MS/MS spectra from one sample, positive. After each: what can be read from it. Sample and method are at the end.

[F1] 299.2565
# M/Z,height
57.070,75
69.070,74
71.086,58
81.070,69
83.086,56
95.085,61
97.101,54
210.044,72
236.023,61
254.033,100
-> C18H35O3+; most likely C18H34O3 as [M+H]+. No structure assigned. Observed at 4.9 min.
Possible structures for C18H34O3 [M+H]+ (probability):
  FA 18:1+1O, CCCCCCCCC1OC1CCCCCCCC(=O)O 0.10
  10-Oxooctadecanoic acid, CCCCCCCCC(=O)CCCCCCCCC(=O)O 0.04
  not listed 0.86
Annotated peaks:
  m/z 57.070 C4H9+
  m/z 69.070 C5H9+
  m/z 71.086 C5H11+
  m/z 81.070 C6H9+
  m/z 83.086 C6H11+
  m/z 95.085 C7H11+
  m/z 97.101 C7H13+

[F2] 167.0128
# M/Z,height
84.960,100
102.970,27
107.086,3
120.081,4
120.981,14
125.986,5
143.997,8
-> Reads as inorganic or metal-containing ion. Observed at 4.9 min.

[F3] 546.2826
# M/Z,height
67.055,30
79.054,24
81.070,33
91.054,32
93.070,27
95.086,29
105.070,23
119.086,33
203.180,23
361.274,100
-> Tentatively the lipid LPS 20:4 (C26H44NO9P, [M+H]+). Observed at 5.0 min.
Annotated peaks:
  m/z 67.055 C5H7+
  m/z 79.054 C6H7+
  m/z 81.070 C6H9+
  m/z 91.054 C7H7+
  m/z 93.070 C7H9+
  m/z 95.086 C7H11+
  m/z 105.070 C8H9+
  m/z 119.086 C9H11+
  m/z 203.180 C15H23+
  m/z 361.274 C23H37O3+

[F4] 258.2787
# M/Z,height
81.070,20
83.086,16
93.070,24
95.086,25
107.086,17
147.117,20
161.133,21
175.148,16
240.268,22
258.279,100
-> The ion is C16H36NO+. This scan alone may not settle the call. Observed at 5.0 min.

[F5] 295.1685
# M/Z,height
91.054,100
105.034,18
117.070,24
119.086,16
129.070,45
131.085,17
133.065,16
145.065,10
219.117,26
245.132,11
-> Ion formula probably C20H23O2+. Observed at 5.0 min.
Possible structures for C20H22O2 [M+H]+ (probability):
  uab-30, CC(=CC=CC(C)=CC(=O)O)C=C1CCCc2ccccc21 0.10
  not listed 0.90
Annotated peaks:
  m/z 91.054 C7H7+
  m/z 105.034 C7H5O+
  m/z 117.070 C9H9+
  m/z 119.086 C9H11+
  m/z 129.070 C10H9+
  m/z 131.085 C10H11+
  m/z 133.065 C9H9O+
  m/z 145.065 C10H9O+
  m/z 219.117 C17H15+ (loss of C3H8O2)
  m/z 245.132 C19H17+ (loss of CH6O2)

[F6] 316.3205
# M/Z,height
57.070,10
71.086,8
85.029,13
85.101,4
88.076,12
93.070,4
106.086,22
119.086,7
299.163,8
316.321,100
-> The ion is C19H42NO2+. This scan alone may not settle the call. Observed at 5.0 min.
Annotated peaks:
  m/z 57.070 C4H9+
  m/z 71.086 C5H11+
  m/z 85.101 C6H13+
  m/z 93.070 C7H9+
  m/z 316.321 precursor

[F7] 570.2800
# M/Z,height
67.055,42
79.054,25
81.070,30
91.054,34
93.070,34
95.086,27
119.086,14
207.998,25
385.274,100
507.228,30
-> Likely the lipid LPS 22:6 (C28H44NO9P, [M+H]+). Observed at 5.0 min.
Annotated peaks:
  m/z 67.055 C5H7+
  m/z 79.054 C6H7+
  m/z 81.070 C6H9+
  m/z 91.054 C7H7+
  m/z 93.070 C7H9+
  m/z 95.086 C7H11+
  m/z 119.086 C9H11+
  m/z 385.274 C25H37O3+

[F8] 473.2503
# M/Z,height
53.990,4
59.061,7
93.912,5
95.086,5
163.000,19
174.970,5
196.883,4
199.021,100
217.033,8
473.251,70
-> C25H38NaO7+; most likely C25H38O7 as [M+Na]+. No structure assigned. Observed at 5.0 min.
Possible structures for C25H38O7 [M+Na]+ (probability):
  CC12C=CCC1C1CCC3CC(OC4OC(C(=O)O)C(O)C(O)C4O)CCC3(C)C1CC2 0.50
  not listed 0.50
Annotated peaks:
  m/z 95.086 C7H11+
  m/z 163.000 C6H4NaO4+
  m/z 199.021 C6H8NaO6+
  m/z 217.033 C8H9O7+
  m/z 473.251 precursor

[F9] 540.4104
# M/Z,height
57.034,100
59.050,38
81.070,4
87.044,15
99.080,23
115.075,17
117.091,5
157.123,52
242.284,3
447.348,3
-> C27H58NO9+; most likely C27H54O9 as [M+NH4]+. No structure assigned. Likely class: Organooxygen compounds. Observed at 5.0 min.
Possible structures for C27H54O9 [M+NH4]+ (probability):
  C=CCOCC(C)OCC(C)OCC(C)OCC(C)OCC(C)OCC(C)OCC(C)OCC(C)O (in silico) 0.19
  C=CCOC(C)COC(C)COC(C)COC(C)COC(C)COC(C)COC(C)COC(C)CO (in silico) 0.03
  not listed 0.78
Annotated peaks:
  m/z 57.034 C3H5O+
  m/z 59.050 C3H7O+
  m/z 87.044 C4H7O2+
  m/z 99.080 C6H11O+
  m/z 115.075 C6H11O2+
  m/z 117.091 C6H13O2+
  m/z 157.123 C9H17O2+

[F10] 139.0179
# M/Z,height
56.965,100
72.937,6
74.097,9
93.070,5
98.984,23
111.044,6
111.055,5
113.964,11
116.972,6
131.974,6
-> Likely calcium adduct ion: CaC4H7N2O+. This scan alone may not settle the call. Observed at 5.1 min.

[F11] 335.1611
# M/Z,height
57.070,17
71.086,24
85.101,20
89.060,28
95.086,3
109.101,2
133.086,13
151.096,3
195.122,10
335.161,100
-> Fragments with one fitting formula: 133.086 C6H13O3+, 109.101 C8H13+, 95.086 C7H11+, 89.060 C4H9O2+, 85.101 C6H13+, 71.086 C5H11+, 57.070 C4H9+. Ranked ion formulas (unconfirmed): C15H28O6P+ (score 0.38, explains 85%); C17H23N2O5+ (score 0.13, explains 88%). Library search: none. Observed at 5.1 min.

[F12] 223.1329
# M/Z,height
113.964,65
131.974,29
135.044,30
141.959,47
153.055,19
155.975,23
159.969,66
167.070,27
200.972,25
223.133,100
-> Ion formula probably C13H19O3+. This scan alone may not settle the call. Much of the strong signal is not assigned to this ion. Observed at 5.1 min.

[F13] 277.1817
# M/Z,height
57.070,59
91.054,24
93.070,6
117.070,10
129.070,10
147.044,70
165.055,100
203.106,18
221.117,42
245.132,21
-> Likely calcium adduct ion: CaC14H30ONa+. Observed at 5.1 min.

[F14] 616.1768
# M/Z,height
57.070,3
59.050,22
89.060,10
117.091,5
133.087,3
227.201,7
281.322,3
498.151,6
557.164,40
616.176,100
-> Fragments with one fitting formula: 133.087 C6H13O3+, 117.091 C6H13O2+, 89.060 C4H9O2+, 59.050 C3H7O+, 57.070 C4H9+. Ranked ion formulas (unconfirmed): C28H30N3O13+ (score 0.15, explains 82%). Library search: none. Observed at 5.1 min.

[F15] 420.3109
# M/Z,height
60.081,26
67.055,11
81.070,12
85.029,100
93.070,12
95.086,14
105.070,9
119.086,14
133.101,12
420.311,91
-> The ion is C25H42NO4+. Likely class: Fatty Acyls. Observed at 5.1 min.
Annotated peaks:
  m/z 60.081 C3H10N+
  m/z 67.055 C5H7+
  m/z 81.070 C6H9+
  m/z 85.029 C4H5O2+
  m/z 93.070 C7H9+
  m/z 95.086 C7H11+
  m/z 105.070 C8H9+
  m/z 119.086 C9H11+
  m/z 133.101 C10H13+
  m/z 420.311 precursor

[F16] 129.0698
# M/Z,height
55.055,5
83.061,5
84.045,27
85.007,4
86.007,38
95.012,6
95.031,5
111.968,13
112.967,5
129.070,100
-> Ion formula probably C10H9+. Observed at 5.1 min.

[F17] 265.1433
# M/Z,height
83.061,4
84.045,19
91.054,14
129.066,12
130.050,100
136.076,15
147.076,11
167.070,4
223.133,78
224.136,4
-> Ion formula probably C15H21O4+. This spectrum alone may not be enough to confirm it. Much of the strong signal is not assigned to this ion. Observed at 5.1 min.

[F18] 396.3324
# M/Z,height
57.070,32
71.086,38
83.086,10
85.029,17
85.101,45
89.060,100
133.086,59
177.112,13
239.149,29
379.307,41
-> [M+NH4]+ of C20H42O6; a weak lead is 2-[2-[2-[2-(2-decoxyethoxy)ethoxy]ethoxy]ethoxy]ethanol, CCCCCCCCCCOCCOCCOCCOCCOCCO or something close to it. Observed at 5.1 min.
Possible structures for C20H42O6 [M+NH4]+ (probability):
  2-[2-[2-[2-(2-decoxyethoxy)ethoxy]ethoxy]ethoxy]ethanol, CCCCCCCCCCOCCOCCOCCOCCOCCO 0.53
  CCCCC(C)CCCCOCCOCCOCCOCCOCCO 0.06
  CCCCCCC(C)CCOCCOCCOCCOCCOCCO 0.05
  CC(C)CCCCCCCOCCOCCOCCOCCOCCO 0.04
  CCCCCC(C)CCCOCCOCCOCCOCCOCCO 0.04
  not listed 0.28
Annotated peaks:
  m/z 57.070 C4H9+
  m/z 71.086 C5H11+
  m/z 83.086 C6H11+
  m/z 85.029 C4H5O2+
  m/z 85.101 C6H13+
  m/z 89.060 C4H9O2+
  m/z 133.086 C6H13O3+
  m/z 177.112 C8H17O4+
  m/z 239.149 C10H23O6+
  m/z 379.307 C20H43O6+ (loss of NH3)

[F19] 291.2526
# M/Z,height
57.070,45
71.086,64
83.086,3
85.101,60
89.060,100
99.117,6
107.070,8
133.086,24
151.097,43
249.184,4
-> [M+H]+ of C16H34O4; probably 2-[2-(2-decoxyethoxy)ethoxy]ethanol, CCCCCCCCCCOCCOCCOCCO or a near isomer. Likely class: Organooxygen compounds. Observed at 5.1 min.
Possible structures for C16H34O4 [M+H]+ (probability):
  2-[2-(2-decoxyethoxy)ethoxy]ethanol, CCCCCCCCCCOCCOCCOCCO 0.72
  not listed 0.28
Annotated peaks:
  m/z 57.070 C4H9+
  m/z 71.086 C5H11+
  m/z 85.101 C6H13+
  m/z 99.117 C7H15+
  m/z 107.070 C4H11O3+
  m/z 151.097 C6H15O4+

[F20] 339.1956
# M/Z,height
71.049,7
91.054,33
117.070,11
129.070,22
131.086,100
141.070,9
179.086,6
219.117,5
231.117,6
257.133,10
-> C22H27O3+; most likely C22H26O3 as [M+H]+. No structure assigned. Observed at 5.1 min.
Annotated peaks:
  m/z 71.049 C4H7O+
  m/z 91.054 C7H7+
  m/z 117.070 C9H9+
  m/z 129.070 C10H9+
  m/z 131.086 C10H11+
  m/z 141.070 C11H9+
  m/z 179.086 C14H11+
  m/z 219.117 C17H15+
  m/z 257.133 C20H17+ (loss of C2H10O3)

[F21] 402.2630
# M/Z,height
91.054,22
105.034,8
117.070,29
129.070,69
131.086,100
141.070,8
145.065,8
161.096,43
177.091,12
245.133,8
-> The ion is C24H36NO4+. This scan alone may not settle the call. Observed at 5.1 min.
Annotated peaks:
  m/z 91.054 C7H7+
  m/z 105.034 C7H5O+
  m/z 117.070 C9H9+
  m/z 129.070 C10H9+
  m/z 131.086 C10H11+
  m/z 141.070 C11H9+
  m/z 145.065 C10H9O+
  m/z 161.096 C11H13O+
  m/z 177.091 C11H13O2+

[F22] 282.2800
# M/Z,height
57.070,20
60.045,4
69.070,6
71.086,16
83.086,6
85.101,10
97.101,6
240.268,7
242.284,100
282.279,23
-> Ion formula probably C18H36NO+. Observed at 5.2 min.
Possible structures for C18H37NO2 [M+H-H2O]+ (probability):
  N-[(2S,3R)-3-hydroxyhexadecan-2-yl]acetamide, CCCCCCCCCCCCCC(O)C(C)NC(C)=O 0.08
  N-(16-hydroxyhexadecyl)acetamide, CC(=O)NCCCCCCCCCCCCCCCCO 0.05
  N-(1-hydroxyhexadecan-2-yl)acetamide, CCCCCCCCCCCCCCC(CO)NC(C)=O 0.03
  not listed 0.84
Annotated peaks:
  m/z 57.070 C4H9+
  m/z 60.045 C2H6NO+
  m/z 69.070 C5H9+
  m/z 71.086 C5H11+
  m/z 83.086 C6H11+
  m/z 85.101 C6H13+
  m/z 97.101 C7H13+
  m/z 240.268 C16H34N+ (loss of C2H2O)
  m/z 282.279 precursor

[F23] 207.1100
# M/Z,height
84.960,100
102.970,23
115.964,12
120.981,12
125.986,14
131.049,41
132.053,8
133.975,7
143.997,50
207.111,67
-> Ion formula probably C9H16N2NaO2+. Another ion of the same compound would help confirm this. Much of the strong signal is not assigned to this ion. Observed at 5.2 min.

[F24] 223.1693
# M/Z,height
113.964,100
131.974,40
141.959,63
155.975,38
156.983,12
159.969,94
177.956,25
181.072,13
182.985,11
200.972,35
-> The ion is C14H23O2+. This scan alone may not settle the call. Much of the strong signal is not assigned to this ion. Observed at 5.2 min.

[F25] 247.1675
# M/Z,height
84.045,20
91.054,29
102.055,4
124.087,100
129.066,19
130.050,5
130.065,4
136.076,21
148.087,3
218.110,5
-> Ion formula probably C14H24NaO2+. Another ion of the same compound would help confirm this. Observed at 5.2 min.

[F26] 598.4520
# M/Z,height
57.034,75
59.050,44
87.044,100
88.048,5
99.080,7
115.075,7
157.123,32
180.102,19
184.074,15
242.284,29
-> Ion formula probably C30H64NO10+. Another ion of the same compound would help confirm this. Observed at 5.2 min.
Annotated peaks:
  m/z 57.034 C3H5O+
  m/z 59.050 C3H7O+
  m/z 87.044 C4H7O2+
  m/z 99.080 C6H11O+
  m/z 115.075 C6H11O2+
  m/z 157.123 C9H17O2+
  m/z 180.102 C10H14NO2+
  m/z 184.074 C9H12O4+•
  m/z 242.284 C16H36N+

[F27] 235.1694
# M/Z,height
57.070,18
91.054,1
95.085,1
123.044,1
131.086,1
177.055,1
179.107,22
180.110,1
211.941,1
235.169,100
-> [M+H]+ of C15H22O2; a weak lead is 3,5-Ditert-butyl-4-hydroxybenzaldehyde, CC(C)(C)c1cc(C=O)cc(C(C)(C)C)c1O or something close to it. Observed at 5.2 min.
Possible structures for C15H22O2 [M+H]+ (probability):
  3,5-Ditert-butyl-4-hydroxybenzaldehyde, CC(C)(C)c1cc(C=O)cc(C(C)(C)C)c1O 0.44
  3,5-Di-tert-butylsalicylaldehyde, CC(C)(C)c1cc(C=O)c(O)c(C(C)(C)C)c1 0.06
  not listed 0.50
Annotated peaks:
  m/z 57.070 C4H9+
  m/z 91.054 C7H7+
  m/z 123.044 C7H7O2+
  m/z 179.107 C11H15O2+ (loss of C4H8)
  m/z 235.169 precursor

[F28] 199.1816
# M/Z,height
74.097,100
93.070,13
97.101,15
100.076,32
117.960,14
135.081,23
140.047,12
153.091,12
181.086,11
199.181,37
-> C11H23N2O+; most likely C11H22N2O as [M+H]+. No structure assigned. Observed at 5.2 min.
Annotated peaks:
  m/z 74.097 C4H12N+
  m/z 93.070 C7H9+
  m/z 97.101 C7H13+
  m/z 100.076 C5H10NO+ (loss of C6H13N)
  m/z 199.181 precursor

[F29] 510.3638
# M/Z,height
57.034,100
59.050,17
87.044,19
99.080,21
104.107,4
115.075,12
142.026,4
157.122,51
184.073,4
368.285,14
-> Ion formula probably C25H52NO9+. Observed at 5.2 min.
Annotated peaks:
  m/z 57.034 C3H5O+
  m/z 59.050 C3H7O+
  m/z 87.044 C4H7O2+
  m/z 99.080 C6H11O+
  m/z 115.075 C6H11O2+
  m/z 157.122 C9H17O2+

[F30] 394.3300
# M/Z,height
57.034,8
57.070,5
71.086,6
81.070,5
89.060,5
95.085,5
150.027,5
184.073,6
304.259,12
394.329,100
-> Fragments with one fitting formula: 95.085 C7H11+, 89.060 C4H9O2+, 81.070 C6H9+, 71.086 C5H11+, 57.070 C4H9+, 57.034 C3H5O+. No formula scored well. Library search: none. Observed at 5.3 min.

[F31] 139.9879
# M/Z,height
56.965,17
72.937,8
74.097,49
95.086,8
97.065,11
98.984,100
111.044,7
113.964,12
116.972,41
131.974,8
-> Reads as inorganic or metal-containing ion. This scan alone may not settle the call. Observed at 5.3 min.

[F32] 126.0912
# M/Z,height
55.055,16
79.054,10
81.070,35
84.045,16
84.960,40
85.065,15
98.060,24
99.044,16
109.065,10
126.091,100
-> The ion is C7H12NO+. May be an in-source fragment. Observed at 5.3 min.
Annotated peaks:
  m/z 55.055 C4H7+ (loss of C3H5NO)
  m/z 79.054 C6H7+ (loss of CH5NO)
  m/z 81.070 C6H9+ (loss of CH3NO)
  m/z 84.045 C4H6NO+ (loss of C3H6)
  m/z 85.065 C5H9O+ (loss of C2H3N)
  m/z 98.060 C5H8NO+ (loss of C2H4)
  m/z 109.065 C7H9O+ (loss of NH3)
  m/z 126.091 precursor

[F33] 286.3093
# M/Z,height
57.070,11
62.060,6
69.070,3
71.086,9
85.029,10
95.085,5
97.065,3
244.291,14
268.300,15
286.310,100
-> Ion formula probably C18H40NO+. Observed at 5.3 min.
Annotated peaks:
  m/z 57.070 C4H9+
  m/z 62.060 C2H8NO+
  m/z 69.070 C5H9+
  m/z 71.086 C5H11+
  m/z 95.085 C7H11+
  m/z 268.300 C18H38N+ (loss of H2O)
  m/z 286.310 precursor

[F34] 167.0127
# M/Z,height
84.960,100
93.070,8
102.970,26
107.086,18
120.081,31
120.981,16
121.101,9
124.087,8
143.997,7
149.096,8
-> Likely calcium adduct ion: CaC5H7N2O2+. Observed at 5.3 min.

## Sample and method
Organism: Homo sapiens
Mass spectrometer: Q Exactive
Preparation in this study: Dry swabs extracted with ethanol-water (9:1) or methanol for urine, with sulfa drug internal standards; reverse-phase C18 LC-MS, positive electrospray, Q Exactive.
Sample metadata: method: C18 positive ESI, Q Exactive; clinical group: healthy; material: urine; extract: methanol
Study: Amerindians UrbanizationGradient
